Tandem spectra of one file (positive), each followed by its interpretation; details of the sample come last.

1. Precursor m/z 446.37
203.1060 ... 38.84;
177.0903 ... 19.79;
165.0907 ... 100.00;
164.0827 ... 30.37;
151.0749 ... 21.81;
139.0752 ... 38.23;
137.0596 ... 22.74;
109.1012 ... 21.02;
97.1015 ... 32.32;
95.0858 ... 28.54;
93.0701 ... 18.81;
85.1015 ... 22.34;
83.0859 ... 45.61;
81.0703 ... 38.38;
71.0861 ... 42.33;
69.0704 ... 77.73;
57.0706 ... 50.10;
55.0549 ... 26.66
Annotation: By mass alone: 109.1012 C8H13+, 97.1015 C7H13+, 95.0858 C7H11+, 93.0701 C7H9+, 85.1015 C6H13+, 83.0859 C6H11+, 81.0703 C6H9+, 71.0861 C5H11+, 69.0704 C5H9+, 57.0706 C4H9+, 55.0549 C4H7+. It comes off at 553 s.

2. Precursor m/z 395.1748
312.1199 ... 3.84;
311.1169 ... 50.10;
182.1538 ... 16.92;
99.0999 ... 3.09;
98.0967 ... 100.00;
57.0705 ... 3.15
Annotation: By mass alone: 98.0967 C6H12N+. It comes off at 555 s.

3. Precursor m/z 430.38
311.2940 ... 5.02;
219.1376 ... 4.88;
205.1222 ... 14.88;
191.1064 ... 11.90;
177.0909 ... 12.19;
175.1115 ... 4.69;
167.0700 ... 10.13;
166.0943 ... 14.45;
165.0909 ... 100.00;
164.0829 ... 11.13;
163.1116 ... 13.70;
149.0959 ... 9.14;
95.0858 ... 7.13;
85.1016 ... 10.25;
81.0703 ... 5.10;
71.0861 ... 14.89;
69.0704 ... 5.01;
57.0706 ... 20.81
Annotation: By mass alone: 163.1116 C11H15O+, 149.0959 C10H13O+, 95.0858 C7H11+, 85.1016 C6H13+, 81.0703 C6H9+, 71.0861 C5H11+, 69.0704 C5H9+, 57.0706 C4H9+. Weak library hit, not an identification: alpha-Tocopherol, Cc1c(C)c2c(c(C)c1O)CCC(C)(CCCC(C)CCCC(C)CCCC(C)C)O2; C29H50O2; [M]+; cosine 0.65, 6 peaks. It comes off at 555 s.

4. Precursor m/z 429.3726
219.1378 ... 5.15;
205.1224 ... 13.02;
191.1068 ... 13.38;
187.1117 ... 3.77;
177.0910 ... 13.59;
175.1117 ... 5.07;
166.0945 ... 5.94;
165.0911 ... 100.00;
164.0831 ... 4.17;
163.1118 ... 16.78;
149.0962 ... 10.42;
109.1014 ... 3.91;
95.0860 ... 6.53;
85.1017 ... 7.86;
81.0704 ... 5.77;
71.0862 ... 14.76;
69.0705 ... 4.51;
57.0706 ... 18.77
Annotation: By mass alone: 163.1118 C11H15O+, 149.0962 C10H13O+, 95.0860 C7H11+, 85.1017 C6H13+, 81.0704 C6H9+, 71.0862 C5H11+. It comes off at 551 s.

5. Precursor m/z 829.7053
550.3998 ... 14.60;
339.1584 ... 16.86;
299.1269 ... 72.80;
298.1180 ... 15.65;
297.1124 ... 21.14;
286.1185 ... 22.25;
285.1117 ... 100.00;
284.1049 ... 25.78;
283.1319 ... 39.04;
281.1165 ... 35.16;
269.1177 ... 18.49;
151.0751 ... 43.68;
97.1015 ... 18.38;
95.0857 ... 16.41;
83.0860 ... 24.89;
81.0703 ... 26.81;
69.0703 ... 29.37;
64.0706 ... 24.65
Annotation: By mass alone: 97.1015 C7H13+, 95.0857 C7H11+, 83.0860 C6H11+, 81.0703 C6H9+, 69.0703 C5H9+. It comes off at 552 s.

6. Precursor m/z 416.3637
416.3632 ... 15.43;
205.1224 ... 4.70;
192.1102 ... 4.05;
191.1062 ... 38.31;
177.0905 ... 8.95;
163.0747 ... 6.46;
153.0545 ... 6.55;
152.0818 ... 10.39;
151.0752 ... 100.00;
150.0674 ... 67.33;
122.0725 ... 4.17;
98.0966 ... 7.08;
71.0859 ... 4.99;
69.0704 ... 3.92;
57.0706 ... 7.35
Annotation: By mass alone: 153.0545 C8H9O3+, 152.0818 C7H10N3O+, 98.0966 C6H12N+. It comes off at 552 s.

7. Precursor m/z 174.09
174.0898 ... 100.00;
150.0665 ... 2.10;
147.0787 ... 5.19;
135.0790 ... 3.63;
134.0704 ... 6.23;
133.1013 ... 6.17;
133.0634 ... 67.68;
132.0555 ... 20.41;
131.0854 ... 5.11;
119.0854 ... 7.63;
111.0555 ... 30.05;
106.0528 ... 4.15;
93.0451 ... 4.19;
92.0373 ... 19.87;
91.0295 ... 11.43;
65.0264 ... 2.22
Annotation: By mass alone: 132.0555 C7H6N3+, 131.0854 C10H11+, 119.0854 C9H11+. It comes off at 550 s.

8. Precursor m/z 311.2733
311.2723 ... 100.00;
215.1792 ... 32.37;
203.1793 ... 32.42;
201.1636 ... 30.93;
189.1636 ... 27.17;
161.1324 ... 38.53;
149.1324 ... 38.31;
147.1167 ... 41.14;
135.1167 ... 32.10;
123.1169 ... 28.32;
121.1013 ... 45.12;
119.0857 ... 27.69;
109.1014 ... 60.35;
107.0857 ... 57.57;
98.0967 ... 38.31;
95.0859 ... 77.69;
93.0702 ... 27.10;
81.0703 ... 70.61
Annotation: By mass alone: 161.1324 C12H17+, 149.1324 C11H17+, 147.1167 C11H15+, 123.1169 C9H15+, 119.0857 C9H11+, 109.1014 C8H13+, 107.0857 C8H11+, 98.0967 C6H12N+, 95.0859 C7H11+, 93.0702 C7H9+, 81.0703 C6H9+. It comes off at 555 s.

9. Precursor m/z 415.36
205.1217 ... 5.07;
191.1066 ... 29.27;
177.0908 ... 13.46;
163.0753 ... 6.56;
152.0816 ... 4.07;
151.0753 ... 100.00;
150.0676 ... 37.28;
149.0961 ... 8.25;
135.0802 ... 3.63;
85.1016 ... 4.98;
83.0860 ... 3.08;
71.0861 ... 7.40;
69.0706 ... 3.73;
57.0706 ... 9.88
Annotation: By mass alone: 149.0961 C10H13O+, 71.0861 C5H11+. It comes off at 554 s.

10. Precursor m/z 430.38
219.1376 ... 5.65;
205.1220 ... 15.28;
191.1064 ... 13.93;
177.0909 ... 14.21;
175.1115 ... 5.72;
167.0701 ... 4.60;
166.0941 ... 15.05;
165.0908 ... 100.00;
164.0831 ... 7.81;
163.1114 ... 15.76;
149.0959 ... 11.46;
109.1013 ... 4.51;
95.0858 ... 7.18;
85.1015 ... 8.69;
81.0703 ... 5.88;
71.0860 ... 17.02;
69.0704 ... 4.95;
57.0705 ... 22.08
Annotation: By mass alone: 149.0959 C10H13O+, 95.0858 C7H11+, 85.1015 C6H13+, 81.0703 C6H9+, 71.0860 C5H11+, 57.0705 C4H9+. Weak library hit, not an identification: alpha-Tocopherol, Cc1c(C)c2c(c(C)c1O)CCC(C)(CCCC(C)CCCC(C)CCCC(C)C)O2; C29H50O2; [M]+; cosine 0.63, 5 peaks. It comes off at 552 s.

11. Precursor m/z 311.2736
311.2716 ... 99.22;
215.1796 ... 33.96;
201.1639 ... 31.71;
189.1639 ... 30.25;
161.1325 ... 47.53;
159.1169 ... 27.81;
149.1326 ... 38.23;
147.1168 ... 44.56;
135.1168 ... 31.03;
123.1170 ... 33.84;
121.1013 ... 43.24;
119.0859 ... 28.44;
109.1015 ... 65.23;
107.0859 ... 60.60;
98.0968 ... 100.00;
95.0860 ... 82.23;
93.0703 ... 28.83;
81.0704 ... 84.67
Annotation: By mass alone: 161.1325 C12H17+, 159.1169 C12H15+, 149.1326 C11H17+, 147.1168 C11H15+, 123.1170 C9H15+, 119.0859 C9H11+, 109.1015 C8H13+, 107.0859 C8H11+, 98.0968 C6H12N+, 95.0860 C7H11+, 93.0703 C7H9+, 81.0704 C6H9+. It comes off at 551 s.

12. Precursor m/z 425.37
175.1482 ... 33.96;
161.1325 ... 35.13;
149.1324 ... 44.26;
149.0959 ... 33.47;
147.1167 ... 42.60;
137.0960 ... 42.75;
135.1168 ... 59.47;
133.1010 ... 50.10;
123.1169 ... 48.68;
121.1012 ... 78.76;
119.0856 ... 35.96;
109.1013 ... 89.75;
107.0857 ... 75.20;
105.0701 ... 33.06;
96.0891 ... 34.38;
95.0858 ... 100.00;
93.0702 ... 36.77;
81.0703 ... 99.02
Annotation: By mass alone: 161.1325 C12H17+, 149.1324 C11H17+, 147.1167 C11H15+, 137.0960 C9H13O+, 123.1169 C9H15+, 119.0856 C9H11+, 109.1013 C8H13+, 107.0857 C8H11+, 105.0701 C8H9+, 95.0858 C7H11+, 93.0702 C7H9+, 81.0703 C6H9+. It comes off at 551 s.

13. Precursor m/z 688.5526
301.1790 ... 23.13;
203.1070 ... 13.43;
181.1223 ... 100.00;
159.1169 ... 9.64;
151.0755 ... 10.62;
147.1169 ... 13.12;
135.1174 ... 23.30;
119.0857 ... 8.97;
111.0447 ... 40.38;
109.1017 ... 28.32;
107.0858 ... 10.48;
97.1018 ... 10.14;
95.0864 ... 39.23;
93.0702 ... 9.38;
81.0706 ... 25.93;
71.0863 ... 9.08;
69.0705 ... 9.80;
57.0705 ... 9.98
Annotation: By mass alone: 159.1169 C12H15+, 147.1169 C11H15+, 119.0857 C9H11+, 111.0447 C6H7O2+, 109.1017 C8H13+, 107.0858 C8H11+, 97.1018 C7H13+, 93.0702 C7H9+, 81.0706 C6H9+, 69.0705 C5H9+, 57.0705 C4H9+. It comes off at 551 s.

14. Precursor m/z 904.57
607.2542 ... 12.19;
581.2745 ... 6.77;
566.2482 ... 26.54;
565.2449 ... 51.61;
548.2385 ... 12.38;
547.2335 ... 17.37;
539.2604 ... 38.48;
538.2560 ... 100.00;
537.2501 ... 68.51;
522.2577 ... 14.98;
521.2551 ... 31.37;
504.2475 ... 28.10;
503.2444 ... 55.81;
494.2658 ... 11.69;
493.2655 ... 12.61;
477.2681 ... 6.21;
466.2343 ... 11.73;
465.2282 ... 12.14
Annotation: Ion C55H75N4O7+, likely [M+H]+ of C55H74N4O7; structure open. What was isolated is the M+1 isotope of that ion. It comes off at 555 s.

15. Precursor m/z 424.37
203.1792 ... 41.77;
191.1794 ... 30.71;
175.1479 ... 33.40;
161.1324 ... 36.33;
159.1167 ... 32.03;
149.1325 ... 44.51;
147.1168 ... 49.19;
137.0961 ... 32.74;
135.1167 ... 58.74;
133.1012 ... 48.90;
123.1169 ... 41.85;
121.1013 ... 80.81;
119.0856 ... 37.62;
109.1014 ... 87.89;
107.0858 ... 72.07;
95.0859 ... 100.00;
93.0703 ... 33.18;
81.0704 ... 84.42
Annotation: By mass alone: 161.1324 C12H17+, 159.1167 C12H15+, 149.1325 C11H17+, 147.1168 C11H15+, 137.0961 C9H13O+, 123.1169 C9H15+, 119.0856 C9H11+, 109.1014 C8H13+, 107.0858 C8H11+, 95.0859 C7H11+, 93.0703 C7H9+, 81.0704 C6H9+. It comes off at 550 s.

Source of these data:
Organism or sample type: Euphorbiaceae
Instrument: Q-Exactive Plus
Study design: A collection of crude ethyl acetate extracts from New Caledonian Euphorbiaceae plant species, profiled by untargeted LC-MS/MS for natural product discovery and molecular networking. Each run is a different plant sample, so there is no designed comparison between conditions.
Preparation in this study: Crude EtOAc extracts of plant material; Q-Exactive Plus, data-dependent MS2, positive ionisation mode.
Material: plant crude extract
Method: Q-Exactive Plus, ddMS2, positive mode
Setting: New Caledonia
Extract: ethyl acetate
Project: New Caledonian Euphorbiaceae part1
Tags: euphorbiaceae, new-caledonia
Repository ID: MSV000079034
